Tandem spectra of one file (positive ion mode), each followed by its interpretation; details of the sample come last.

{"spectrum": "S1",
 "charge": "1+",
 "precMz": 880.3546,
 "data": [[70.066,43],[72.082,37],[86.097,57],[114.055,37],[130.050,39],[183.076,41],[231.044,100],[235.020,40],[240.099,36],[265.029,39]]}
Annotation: Fragments with one fitting formula: 130.050 C5H8NO3+, 114.055 C5H8NO2+, 86.097 C5H12N+, 72.082 C4H10N+, 70.066 C4H8N+. Formula: undetermined. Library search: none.

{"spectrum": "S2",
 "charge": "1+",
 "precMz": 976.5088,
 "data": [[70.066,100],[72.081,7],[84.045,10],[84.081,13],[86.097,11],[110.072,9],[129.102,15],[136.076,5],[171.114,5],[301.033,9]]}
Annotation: Fragments with one fitting formula: 136.076 C8H10NO+, 86.097 C5H12N+, 84.081 C5H10N+, 72.081 C4H10N+, 70.066 C4H8N+. Formula: undetermined. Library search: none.

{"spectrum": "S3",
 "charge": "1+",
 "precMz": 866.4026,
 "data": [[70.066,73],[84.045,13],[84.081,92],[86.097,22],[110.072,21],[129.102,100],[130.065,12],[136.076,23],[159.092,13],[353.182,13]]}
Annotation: Fragments with one fitting formula: 159.092 C10H11N2+, 136.076 C8H10NO+, 130.065 C9H8N+, 86.097 C5H12N+, 84.081 C5H10N+, 70.066 C4H8N+. Formula: undetermined. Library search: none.

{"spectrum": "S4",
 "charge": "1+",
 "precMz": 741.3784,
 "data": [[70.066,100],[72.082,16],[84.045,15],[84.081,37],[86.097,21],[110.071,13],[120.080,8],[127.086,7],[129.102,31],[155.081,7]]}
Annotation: Fragments with one fitting formula: 110.071 C5H8N3+, 86.097 C5H12N+, 84.081 C5H10N+, 84.045 C4H6NO+, 72.082 C4H10N+, 70.066 C4H8N+. Formula: undetermined. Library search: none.

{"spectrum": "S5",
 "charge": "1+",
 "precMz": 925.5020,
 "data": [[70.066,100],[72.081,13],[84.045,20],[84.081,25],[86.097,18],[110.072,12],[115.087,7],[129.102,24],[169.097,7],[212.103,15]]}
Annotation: Fragments with one fitting formula: 115.087 C5H11N2O+, 86.097 C5H12N+, 84.081 C5H10N+, 84.045 C4H6NO+, 72.081 C4H10N+, 70.066 C4H8N+. Formula: undetermined. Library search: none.

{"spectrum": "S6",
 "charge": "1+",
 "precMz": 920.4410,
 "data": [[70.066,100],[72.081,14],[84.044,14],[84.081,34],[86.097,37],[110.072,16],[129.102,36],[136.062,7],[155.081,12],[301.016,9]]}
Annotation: Fragments with one fitting formula: 86.097 C5H12N+, 84.081 C5H10N+, 84.044 C4H6NO+, 72.081 C4H10N+, 70.066 C4H8N+. Formula: undetermined. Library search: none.

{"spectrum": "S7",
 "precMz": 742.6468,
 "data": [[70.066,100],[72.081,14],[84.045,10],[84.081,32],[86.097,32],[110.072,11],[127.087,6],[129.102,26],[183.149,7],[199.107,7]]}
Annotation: Fragments with one fitting formula: 86.097 C5H12N+, 84.081 C5H10N+, 84.045 C4H6NO+, 72.081 C4H10N+, 70.066 C4H8N+. Formula: undetermined. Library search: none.

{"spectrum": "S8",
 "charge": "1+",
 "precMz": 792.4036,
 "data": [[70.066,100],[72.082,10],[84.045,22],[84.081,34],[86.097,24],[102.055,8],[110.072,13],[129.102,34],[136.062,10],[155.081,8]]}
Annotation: Fragments with one fitting formula: 102.055 C4H8NO2+, 86.097 C5H12N+, 84.081 C5H10N+, 72.082 C4H10N+, 70.066 C4H8N+. Formula: undetermined. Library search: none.

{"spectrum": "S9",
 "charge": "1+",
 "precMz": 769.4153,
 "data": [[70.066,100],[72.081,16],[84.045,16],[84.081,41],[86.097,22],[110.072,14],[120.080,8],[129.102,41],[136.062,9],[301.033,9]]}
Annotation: Fragments with one fitting formula: 86.097 C5H12N+, 84.081 C5H10N+, 84.045 C4H6NO+, 72.081 C4H10N+, 70.066 C4H8N+. Formula: undetermined. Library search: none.

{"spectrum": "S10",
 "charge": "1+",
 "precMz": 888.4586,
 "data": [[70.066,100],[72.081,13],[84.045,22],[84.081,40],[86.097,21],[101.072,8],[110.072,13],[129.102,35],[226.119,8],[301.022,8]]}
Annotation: Fragments with one fitting formula: 101.072 C4H9N2O+, 86.097 C5H12N+, 84.081 C5H10N+, 72.081 C4H10N+, 70.066 C4H8N+. Formula: undetermined. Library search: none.

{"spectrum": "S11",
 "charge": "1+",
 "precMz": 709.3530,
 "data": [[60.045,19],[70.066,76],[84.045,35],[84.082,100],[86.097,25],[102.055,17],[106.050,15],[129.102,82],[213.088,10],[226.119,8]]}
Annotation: Fragments with one fitting formula: 106.050 C3H8NO3+, 102.055 C4H8NO2+, 86.097 C5H12N+, 84.082 C5H10N+, 84.045 C4H6NO+, 70.066 C4H8N+, 60.045 C2H6NO+. Formula candidates: C35H53N2O13+ (score 0.10, explains 88%). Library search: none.

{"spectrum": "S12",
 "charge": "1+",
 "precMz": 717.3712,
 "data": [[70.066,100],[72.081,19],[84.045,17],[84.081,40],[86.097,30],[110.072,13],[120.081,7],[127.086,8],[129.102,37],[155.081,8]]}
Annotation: Fragments with one fitting formula: 86.097 C5H12N+, 84.081 C5H10N+, 72.081 C4H10N+, 70.066 C4H8N+. Formula: undetermined. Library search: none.

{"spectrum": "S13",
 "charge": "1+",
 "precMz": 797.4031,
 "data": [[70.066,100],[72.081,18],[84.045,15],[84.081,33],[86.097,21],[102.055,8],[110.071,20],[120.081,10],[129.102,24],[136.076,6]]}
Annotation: Fragments with one fitting formula: 136.076 C8H10NO+, 110.071 C5H8N3+, 102.055 C4H8NO2+, 86.097 C5H12N+, 84.081 C5H10N+, 84.045 C4H6NO+, 72.081 C4H10N+, 70.066 C4H8N+. Formula: undetermined. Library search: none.

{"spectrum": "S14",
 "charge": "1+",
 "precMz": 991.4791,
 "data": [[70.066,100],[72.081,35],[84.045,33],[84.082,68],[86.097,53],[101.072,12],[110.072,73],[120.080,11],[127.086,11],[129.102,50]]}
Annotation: Fragments with one fitting formula: 101.072 C4H9N2O+, 86.097 C5H12N+, 84.082 C5H10N+, 72.081 C4H10N+, 70.066 C4H8N+. Formula: undetermined. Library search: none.

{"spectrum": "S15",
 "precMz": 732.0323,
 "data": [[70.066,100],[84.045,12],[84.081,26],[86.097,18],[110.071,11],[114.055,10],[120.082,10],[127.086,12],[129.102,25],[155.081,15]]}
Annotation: Fragments with one fitting formula: 114.055 C5H8NO2+, 110.071 C5H8N3+, 86.097 C5H12N+, 84.081 C5H10N+, 84.045 C4H6NO+, 70.066 C4H8N+. Formula: undetermined. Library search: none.

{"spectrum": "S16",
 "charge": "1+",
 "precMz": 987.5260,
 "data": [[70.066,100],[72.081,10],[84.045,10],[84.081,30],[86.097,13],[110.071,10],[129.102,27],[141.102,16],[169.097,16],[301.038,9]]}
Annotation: Fragments with one fitting formula: 110.071 C5H8N3+, 86.097 C5H12N+, 84.081 C5H10N+, 84.045 C4H6NO+, 72.081 C4H10N+, 70.066 C4H8N+. Formula: undetermined. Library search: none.

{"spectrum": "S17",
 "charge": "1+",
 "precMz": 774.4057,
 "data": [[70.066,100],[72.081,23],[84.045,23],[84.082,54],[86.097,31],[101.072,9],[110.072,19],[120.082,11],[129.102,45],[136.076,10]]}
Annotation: Fragments with one fitting formula: 136.076 C8H10NO+, 101.072 C4H9N2O+, 86.097 C5H12N+, 84.082 C5H10N+, 84.045 C4H6NO+, 72.081 C4H10N+, 70.066 C4H8N+. Formula: undetermined. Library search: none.

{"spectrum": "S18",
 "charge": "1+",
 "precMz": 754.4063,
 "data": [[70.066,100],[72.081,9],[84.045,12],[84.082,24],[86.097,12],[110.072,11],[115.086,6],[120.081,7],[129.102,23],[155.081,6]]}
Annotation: Fragments with one fitting formula: 115.086 C5H11N2O+, 86.097 C5H12N+, 84.082 C5H10N+, 84.045 C4H6NO+, 72.081 C4H10N+, 70.066 C4H8N+. Formula: undetermined. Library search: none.

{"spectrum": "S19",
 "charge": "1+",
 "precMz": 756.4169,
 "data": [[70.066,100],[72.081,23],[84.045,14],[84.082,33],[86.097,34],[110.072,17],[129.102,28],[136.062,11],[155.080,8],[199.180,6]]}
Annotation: Fragments with one fitting formula: 86.097 C5H12N+, 84.082 C5H10N+, 84.045 C4H6NO+, 72.081 C4H10N+, 70.066 C4H8N+. Formula: undetermined. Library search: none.

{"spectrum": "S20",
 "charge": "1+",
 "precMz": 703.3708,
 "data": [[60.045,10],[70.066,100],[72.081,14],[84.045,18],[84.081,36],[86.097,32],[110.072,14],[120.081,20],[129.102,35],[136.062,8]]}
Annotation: Fragments with one fitting formula: 86.097 C5H12N+, 84.081 C5H10N+, 72.081 C4H10N+, 70.066 C4H8N+, 60.045 C2H6NO+. Formula: undetermined. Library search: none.

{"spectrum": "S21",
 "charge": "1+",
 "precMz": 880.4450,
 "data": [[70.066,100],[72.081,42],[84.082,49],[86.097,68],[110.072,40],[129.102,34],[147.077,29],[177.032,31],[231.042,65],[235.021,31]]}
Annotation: Fragments with one fitting formula: 147.077 C5H11N2O3+, 86.097 C5H12N+, 72.081 C4H10N+, 70.066 C4H8N+. Formula: undetermined. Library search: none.

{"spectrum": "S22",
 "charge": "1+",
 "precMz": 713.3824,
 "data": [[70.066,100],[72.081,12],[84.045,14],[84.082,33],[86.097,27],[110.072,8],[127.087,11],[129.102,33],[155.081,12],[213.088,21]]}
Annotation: Fragments with one fitting formula: 86.097 C5H12N+, 72.081 C4H10N+, 70.066 C4H8N+. Formula: undetermined. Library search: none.

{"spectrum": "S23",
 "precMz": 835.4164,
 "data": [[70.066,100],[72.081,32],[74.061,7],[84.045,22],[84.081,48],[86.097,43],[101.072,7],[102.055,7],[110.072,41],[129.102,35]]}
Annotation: Fragments with one fitting formula: 102.055 C4H8NO2+, 101.072 C4H9N2O+, 86.097 C5H12N+, 84.081 C5H10N+, 74.061 C3H8NO+, 72.081 C4H10N+, 70.066 C4H8N+. Formula: undetermined. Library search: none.

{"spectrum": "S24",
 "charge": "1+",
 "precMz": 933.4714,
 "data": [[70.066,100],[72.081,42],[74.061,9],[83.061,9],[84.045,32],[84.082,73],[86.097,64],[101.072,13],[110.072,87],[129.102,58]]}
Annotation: Fragments with one fitting formula: 101.072 C4H9N2O+, 86.097 C5H12N+, 83.061 C4H7N2+, 74.061 C3H8NO+, 72.081 C4H10N+, 70.066 C4H8N+. Formula: undetermined. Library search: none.

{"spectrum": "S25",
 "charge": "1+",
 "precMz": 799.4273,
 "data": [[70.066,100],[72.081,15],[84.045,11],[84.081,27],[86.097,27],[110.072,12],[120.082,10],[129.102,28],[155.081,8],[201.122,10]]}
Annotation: Fragments with one fitting formula: 86.097 C5H12N+, 84.081 C5H10N+, 84.045 C4H6NO+, 72.081 C4H10N+, 70.066 C4H8N+. Formula: undetermined. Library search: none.

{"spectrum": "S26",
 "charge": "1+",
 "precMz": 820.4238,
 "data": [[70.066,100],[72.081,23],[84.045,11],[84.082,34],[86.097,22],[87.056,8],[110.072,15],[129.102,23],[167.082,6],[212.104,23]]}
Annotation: Fragments with one fitting formula: 87.056 C3H7N2O+, 86.097 C5H12N+, 84.082 C5H10N+, 72.081 C4H10N+, 70.066 C4H8N+. Formula: undetermined. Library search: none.

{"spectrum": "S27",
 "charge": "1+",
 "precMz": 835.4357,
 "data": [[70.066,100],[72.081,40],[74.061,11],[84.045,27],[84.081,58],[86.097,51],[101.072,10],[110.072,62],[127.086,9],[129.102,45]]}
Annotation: Fragments with one fitting formula: 101.072 C4H9N2O+, 86.097 C5H12N+, 84.081 C5H10N+, 84.045 C4H6NO+, 74.061 C3H8NO+, 72.081 C4H10N+, 70.066 C4H8N+. Formula: undetermined. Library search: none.

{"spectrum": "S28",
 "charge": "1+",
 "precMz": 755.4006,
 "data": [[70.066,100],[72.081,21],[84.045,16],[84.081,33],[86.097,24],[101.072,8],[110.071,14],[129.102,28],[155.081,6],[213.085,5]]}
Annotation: Fragments with one fitting formula: 110.071 C5H8N3+, 101.072 C4H9N2O+, 86.097 C5H12N+, 84.081 C5H10N+, 84.045 C4H6NO+, 72.081 C4H10N+, 70.066 C4H8N+. Formula: undetermined. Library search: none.

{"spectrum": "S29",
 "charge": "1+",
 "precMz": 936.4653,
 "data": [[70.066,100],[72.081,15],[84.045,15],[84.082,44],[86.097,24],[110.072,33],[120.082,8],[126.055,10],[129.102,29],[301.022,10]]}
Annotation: Fragments with one fitting formula: 86.097 C5H12N+, 84.082 C5H10N+, 72.081 C4H10N+, 70.066 C4H8N+. Formula: undetermined. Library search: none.

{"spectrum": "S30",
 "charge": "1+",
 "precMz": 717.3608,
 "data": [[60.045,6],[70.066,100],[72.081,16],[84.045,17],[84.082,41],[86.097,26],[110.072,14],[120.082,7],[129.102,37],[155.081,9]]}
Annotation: Fragments with one fitting formula: 86.097 C5H12N+, 84.082 C5H10N+, 84.045 C4H6NO+, 72.081 C4H10N+, 70.066 C4H8N+, 60.045 C2H6NO+. Formula: undetermined. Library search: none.

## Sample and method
Source given for the study: Rattus norvegicus
Acquired on: Thermo Q Exactive HF-X Orbitrap
Sample metadata: method: positive ion mode, reversed phase HSS T3; material: Rat H9C2 cell line; chromatography: Reversed phase; ACQUITY UPLC HSS T3 (100 x 2.1mm,1.8um)
Study: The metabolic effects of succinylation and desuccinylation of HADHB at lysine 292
